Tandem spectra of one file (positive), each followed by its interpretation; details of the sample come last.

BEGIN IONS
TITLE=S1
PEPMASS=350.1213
79.0522 62
91.0548 86 C7H7+
95.0482 24
106.0649 999 C7H8N+
107.0676 31
114.0015 78 C4H4NOS+
114.0360 88 C5H8NS+
117.0569 52
118.0639 192 C8H8N+
119.0619 24
121.0092 50 C7H5S+
122.0592 28
130.0661 35
137.0712 32
146.0586 112 C9H8NO+
160.0422 341 C6H10NO2S+
162.0378 29
164.0528 110 C9H10NS+
165.0667 70 C8H9N2O2+
174.0348 32
174.0549 391 C10H8NO2+
187.0543 51
192.0479 639 C10H10NOS+
192.0717 45
193.0488 24
193.0608 52 C9H9N2O3+
194.0403 32
211.0699 81 C9H11N2O4+
215.0438 50 C11H7N2O3+
218.0237 40
236.0383 24
259.0889 66 C14H15N2OS+ (C2H5NO3 lost)
287.0821 28
305.0930 93 C15H17N2O3S+ (CH3NO lost)
333.0862 28
334.0917 25
END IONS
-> [M+H]+ of C16H19N3O4S; probably Ampicillin, CC1(C)SC2C(NC(=O)C(N)c3ccccc3)C(=O)N2C1C(=O)O or a near isomer. Likely class: Lactams. A better scan would help confirm this. Confidence 0.85. Eluted at 6.9 min.
Chance of each structure for C16H19N3O4S [M+H]+: Ampicillin, CC1(C)SC2C(NC(=O)C(N)c3ccccc3)C(=O)N2C1C(=O)O, p=0.85; none of these, p=0.15

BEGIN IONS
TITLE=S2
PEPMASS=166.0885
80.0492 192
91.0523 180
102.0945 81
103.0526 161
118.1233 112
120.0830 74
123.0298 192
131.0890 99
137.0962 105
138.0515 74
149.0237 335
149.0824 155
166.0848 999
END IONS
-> Ion C9H12NO2+, likely [M+H]+ of C9H11NO2; structure open. Eluted at 7.2 min.

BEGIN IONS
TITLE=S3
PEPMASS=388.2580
83.0587 81
84.0409 81
89.0586 290 C4H9O2+
116.0725 93
119.0652 81
130.0648 174
133.0862 965 C6H13O3+
143.1226 150
143.8690 83
144.0839 93
145.0754 204
149.0234 287 C8H5O3+
158.0972 93 C11H12N+
164.0652 81
164.0767 135
170.0367 98
177.1126 503 C8H17O4+
177.1294 152 C12H17O+
178.1156 101
189.0950 83
191.0827 336
215.0761 83 C6H15O8+
229.0607 98
239.1496 209 C10H23O6+
254.0120 110
256.0817 91
269.1236 106
284.0869 86
284.1979 93
353.1048 91
359.6658 108
371.1573 98
371.2299 999 C16H35O9+ (NH3 lost)
371.2602 123
372.2271 106 C15H34NO9+ (CH4 lost)
372.2577 115
END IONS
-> Ion formula probably C16H38NO9+. Confidence 0.58. Eluted at 7.2 min.

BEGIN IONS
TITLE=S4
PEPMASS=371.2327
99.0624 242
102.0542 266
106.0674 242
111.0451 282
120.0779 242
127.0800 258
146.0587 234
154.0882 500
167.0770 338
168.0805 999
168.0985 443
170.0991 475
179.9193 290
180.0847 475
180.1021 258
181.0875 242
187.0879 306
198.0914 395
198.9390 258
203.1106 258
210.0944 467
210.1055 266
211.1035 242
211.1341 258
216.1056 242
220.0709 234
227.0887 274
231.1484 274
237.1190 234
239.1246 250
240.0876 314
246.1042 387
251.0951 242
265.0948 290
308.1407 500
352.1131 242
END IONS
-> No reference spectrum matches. No formula scored well. By mass alone: 154.0882 C8H12NO2+, 102.0542 C4H8NO2+. Eluted at 7.2 min.

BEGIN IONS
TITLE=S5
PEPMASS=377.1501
110.0701 24 C5H8N3+
145.0753 30 C9H9N2+
162.1062 21
170.0700 27 C10H8N3+
172.0868 167 C10H10N3+
173.0890 27
175.0887 15
180.0733 13
182.0452 12
186.0979 22
190.0941 24
198.0681 62
198.1280 11
200.0807 14
214.1175 30 C9H16N3O3+
216.0779 150 C11H10N3O2+
218.0837 11
223.1562 42
229.1048 15
232.1036 18
232.1147 12
235.1191 76
243.0883 429
243.1171 58
244.0913 59
251.1544 15
340.1933 18
340.2084 20
342.1167 13
342.1395 16
348.1958 14
351.1740 19
359.1354 36 C17H19N4O5+ (H2O lost)
360.1446 20
360.1848 11
377.1465 999 C17H21N4O6+ (precursor)
END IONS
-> [M+H]+ of C17H20N4O6, probably Riboflavin, Cc1cc2nc3c(=O)[nH]c(=O)nc-3n(CC(O)C(O)C(O)CO)c2cc1C. Likely class: Pteridines and derivatives. Confidence 0.89. Eluted at 7.2 min.
Chance of each structure for C17H20N4O6 [M+H]+: Riboflavin, Cc1cc2nc3c(=O)[nH]c(=O)nc-3n(CC(O)C(O)C(O)CO)c2cc1C, p=0.89; none of these, p=0.11

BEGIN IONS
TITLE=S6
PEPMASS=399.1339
103.0371 999
118.0933 400
121.0764 400 C7H9N2+
129.0515 386 C4H10NaO3+
133.0867 720 C6H13O3+
163.1586 440
188.0901 466
191.0874 440 C15H11+
191.1170 386
196.0777 493 C13H10NO+
197.0736 400
209.1125 386
211.0407 386 C13H7O3+
226.0380 400
231.0902 466
231.1228 493
237.2605 506
246.0941 400
246.8896 426
251.1218 440
253.1239 693
267.0600 426
269.0978 413
275.1000 386
278.0762 466
284.1515 386
294.8563 466
296.1167 413
302.1241 426
318.0052 400
318.0708 386
319.1583 426
328.1001 413
356.0854 480 C15H15N3NaO6+ (C2H5N lost)
379.3645 386
385.2004 653
END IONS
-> [M+Na]+ of C17H20N4O6, probably Riboflavin, Cc1cc2nc3c(=O)[nH]c(=O)nc-3n(CC(O)C(O)C(O)CO)c2cc1C. Likely class: Pteridines and derivatives. This ion alone may not settle the call. Confidence 0.87. Eluted at 7.2 min.

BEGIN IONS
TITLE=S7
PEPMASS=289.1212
79.0552 76 C6H7+
83.0824 78
128.0587 133
142.0642 81 C10H8N+
143.0788 169
148.0822 97
151.0872 78 C8H11N2O+
154.0660 254 C11H8N+
155.0584 123
155.0725 235
156.0745 121
167.0719 263 C9H11O3+
168.0785 451
169.0756 119 C11H9N2+
170.0979 766 C12H12N+
171.0970 123
180.0842 97
184.0786 85
188.0718 218 C11H10NO2+
198.0891 211
210.0633 83
210.0866 403
214.8988 83
214.9729 78
216.1028 999 C13H14NO2+ (C2H3NO2 lost)
216.1192 206
216.1245 249
216.1289 171
225.0934 126
226.0794 83
233.9895 78
270.1268 100
272.0949 766 C15H14NO4+ (NH3 lost)
272.1109 142
287.1645 135
289.1208 178 C15H17N2O4+ (precursor)
END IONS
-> Ion C15H17N2O4+, likely [M+H]+ of C15H16N2O4; structure open. Confidence 0.82. Eluted at 7.3 min.
Chance of each structure for C15H16N2O4 [M+H]+: O=C(O)CCC1NC(C(=O)O)Cc2c1[nH]c1ccccc21, p=0.14; none of these, p=0.86

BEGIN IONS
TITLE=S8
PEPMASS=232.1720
79.0525 49 C6H7+
91.0549 173 C7H7+
101.9785 43
103.0573 58
104.0605 58
110.9983 54
115.0535 180 C9H7+
116.0543 49
129.0724 89
131.0469 66
132.9587 58
134.0660 68
144.0784 49
145.0973 105
146.1021 112
146.9666 52
149.0936 45
150.0859 68
157.0688 49
158.0717 240
159.0781 41
162.9964 52
167.0731 47
168.0758 54
171.0900 62
173.0966 999 C12H13O+ (C3H9N lost)
173.1143 153
173.1626 52
174.0986 54
174.1228 58
175.0695 66
176.0187 49
186.9455 50
214.0626 54
227.1164 52
232.1759 72
END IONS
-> Ion formula probably C15H22NO+. Confidence 0.87. Eluted at 7.3 min.

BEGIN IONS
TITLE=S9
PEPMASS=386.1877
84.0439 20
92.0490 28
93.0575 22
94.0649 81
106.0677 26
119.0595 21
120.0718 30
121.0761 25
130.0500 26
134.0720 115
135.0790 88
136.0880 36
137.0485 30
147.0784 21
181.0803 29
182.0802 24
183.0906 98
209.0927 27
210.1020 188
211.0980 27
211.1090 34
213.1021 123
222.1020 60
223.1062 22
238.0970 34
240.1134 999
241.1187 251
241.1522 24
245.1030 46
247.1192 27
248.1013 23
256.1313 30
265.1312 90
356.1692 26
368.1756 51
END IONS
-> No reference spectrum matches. No formula scored well. Eluted at 7.3 min.

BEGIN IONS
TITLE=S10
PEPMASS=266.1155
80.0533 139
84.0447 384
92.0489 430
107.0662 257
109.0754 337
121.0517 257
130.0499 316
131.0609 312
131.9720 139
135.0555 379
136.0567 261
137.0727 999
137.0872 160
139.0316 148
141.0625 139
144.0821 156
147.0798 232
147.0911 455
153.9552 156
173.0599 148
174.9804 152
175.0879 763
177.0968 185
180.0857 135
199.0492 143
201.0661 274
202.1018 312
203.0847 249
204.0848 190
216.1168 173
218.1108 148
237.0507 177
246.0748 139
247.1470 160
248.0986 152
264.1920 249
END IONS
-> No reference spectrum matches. Tentative formulas, best first: C12H16N3O4+ (66% of fragment height). Neutral losses: CH4S to 218.1108, C5H7NO3 to 137.0727. Eluted at 7.3 min.

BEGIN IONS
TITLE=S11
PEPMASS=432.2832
89.0599 110 C4H9O2+ (*CCOCCO)
89.0678 36
92.0586 31
96.0580 31
107.0725 47
114.0544 31
133.0858 599 C6H13O3+ (*CCOCCOCCO)
139.0515 38
146.0623 33
149.0002 28
149.0263 34
176.9820 40
177.1118 338 C8H17O4+ (*CCOCCOCCOCCO)
177.1416 29
178.1157 67
187.0948 50 C9H15O4+
221.1337 98 C17H17+
226.8820 49
243.1395 30
246.0916 33
269.1832 32
278.0047 32
308.0896 29
315.0556 29
327.2026 79 C14H31O8+ (*OCCOCCOCCOCCOCCOCCOCCO)
346.6934 31
371.2137 50
397.2334 32
405.0240 29
411.1440 33
415.2552 999 C18H39O10+ (NH3 lost)
415.3140 50
416.2557 133
416.3128 31
417.2504 36
432.2817 104 C18H42NO10+ (precursor)
END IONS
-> [M+NH4]+ of C18H38O10, probably Nonaethylene glycol, OCCOCCOCCOCCOCCOCCOCCOCCOCCO. Likely class: Organooxygen compounds. Confidence 0.82. Eluted at 7.4 min.
Chance of each structure for C18H38O10 [M+NH4]+: Nonaethylene glycol, OCCOCCOCCOCCOCCOCCOCCOCCOCCO, p=0.82; none of these, p=0.18

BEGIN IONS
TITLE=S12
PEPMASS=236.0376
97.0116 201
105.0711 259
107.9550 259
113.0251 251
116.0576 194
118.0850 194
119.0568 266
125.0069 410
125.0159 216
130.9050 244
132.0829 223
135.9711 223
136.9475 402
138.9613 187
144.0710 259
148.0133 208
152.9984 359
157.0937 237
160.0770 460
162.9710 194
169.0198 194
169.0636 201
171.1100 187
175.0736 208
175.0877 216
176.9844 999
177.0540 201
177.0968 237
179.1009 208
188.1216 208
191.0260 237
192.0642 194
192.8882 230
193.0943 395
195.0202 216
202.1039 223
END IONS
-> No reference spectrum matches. No formula scored well. By mass alone: 113.0251 C5H5O3+. Eluted at 7.4 min.

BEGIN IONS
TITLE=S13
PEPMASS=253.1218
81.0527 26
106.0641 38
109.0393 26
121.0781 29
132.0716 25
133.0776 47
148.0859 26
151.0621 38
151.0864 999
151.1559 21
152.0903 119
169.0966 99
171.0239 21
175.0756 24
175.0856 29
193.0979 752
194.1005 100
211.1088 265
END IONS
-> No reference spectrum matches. Tentative formulas, best first: C12H17N2O4+ (79% of fragment height). Neutral losses: C2H2O to 211.1088, C2H4O2 to 193.0979. Eluted at 7.5 min.

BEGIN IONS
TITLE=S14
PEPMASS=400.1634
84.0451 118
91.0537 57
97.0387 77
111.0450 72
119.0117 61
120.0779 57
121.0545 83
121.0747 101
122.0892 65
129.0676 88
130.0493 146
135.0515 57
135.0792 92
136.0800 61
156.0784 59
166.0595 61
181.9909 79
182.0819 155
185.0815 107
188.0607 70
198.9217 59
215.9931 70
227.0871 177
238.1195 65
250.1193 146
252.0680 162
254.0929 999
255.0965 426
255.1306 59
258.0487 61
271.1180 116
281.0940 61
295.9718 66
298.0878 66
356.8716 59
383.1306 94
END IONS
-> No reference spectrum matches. No formula scored well. Neutral losses: C5H7NO3 to 271.1180. By mass alone: 84.0451 C4H6NO+. Eluted at 7.6 min.

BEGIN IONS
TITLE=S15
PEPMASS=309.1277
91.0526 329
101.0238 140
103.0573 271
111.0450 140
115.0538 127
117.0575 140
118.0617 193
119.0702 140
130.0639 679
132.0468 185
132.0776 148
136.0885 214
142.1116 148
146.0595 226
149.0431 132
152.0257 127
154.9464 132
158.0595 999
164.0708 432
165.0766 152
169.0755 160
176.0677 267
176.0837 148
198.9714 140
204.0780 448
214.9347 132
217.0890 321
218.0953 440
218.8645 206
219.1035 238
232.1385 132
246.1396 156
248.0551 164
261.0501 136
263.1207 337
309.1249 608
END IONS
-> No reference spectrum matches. No formula scored well. Neutral losses: CH2O2 to 263.1207. By mass alone: 119.0702 C5H11O3+. Eluted at 7.7 min.

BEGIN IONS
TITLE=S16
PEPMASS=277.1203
84.0386 91
84.0480 114
91.0566 47
95.0494 42 C6H7O+
97.0810 44
100.9745 41
103.0524 85
103.0606 92
105.0632 41
120.0805 999 C8H10N+
135.9505 54
148.9899 62
149.0225 378 C8H5O3+
149.0393 60
153.9591 64
158.9716 125
166.0843 262
167.0006 84
167.0894 74
173.0493 86
173.0754 61
174.9871 83
176.9853 347
177.0072 154
178.9994 56
186.0918 140 C12H12NO+ (C2H5NO3 lost)
190.9900 65
193.9865 108
194.9954 185
196.9682 43
198.1431 43
205.9787 47
219.0598 200
221.0090 45
231.1165 145
236.0304 103
END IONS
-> Ion C14H17N2O4+, likely [M+H]+ of C14H16N2O4; structure open. Likely class: Carboxylic acids and derivatives. Confidence 0.82. Eluted at 7.8 min.
